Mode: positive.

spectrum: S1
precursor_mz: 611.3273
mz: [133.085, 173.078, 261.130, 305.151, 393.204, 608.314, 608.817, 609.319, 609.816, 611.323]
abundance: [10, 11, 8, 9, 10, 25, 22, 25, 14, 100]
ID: Formula: undetermined. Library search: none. Retention 4.8 min.

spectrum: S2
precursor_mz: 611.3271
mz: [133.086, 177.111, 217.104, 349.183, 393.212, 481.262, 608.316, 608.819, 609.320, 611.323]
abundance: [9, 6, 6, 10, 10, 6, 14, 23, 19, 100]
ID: Small ions: 133.086 C6H13O3+. Formula: undetermined. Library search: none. Retention 4.8 min.

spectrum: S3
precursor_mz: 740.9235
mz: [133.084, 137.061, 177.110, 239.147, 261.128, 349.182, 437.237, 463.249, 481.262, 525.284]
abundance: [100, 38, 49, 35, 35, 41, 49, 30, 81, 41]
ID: Formula: undetermined. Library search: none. Retention 5.1 min.

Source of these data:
Sample origin: Homo sapiens
Acquired on: maXis
Preparation in this study: C18 reversed-phase LC-MS/MS, positive polarity, maXis instrument.
Clinical group: inflammatory bowel disease
Method: C18 LC-MS/MS, positive mode, maXis
Material: stool
Title: IBD Biobank Stool Samples - C18-LC-MS/MS Positive Polarity
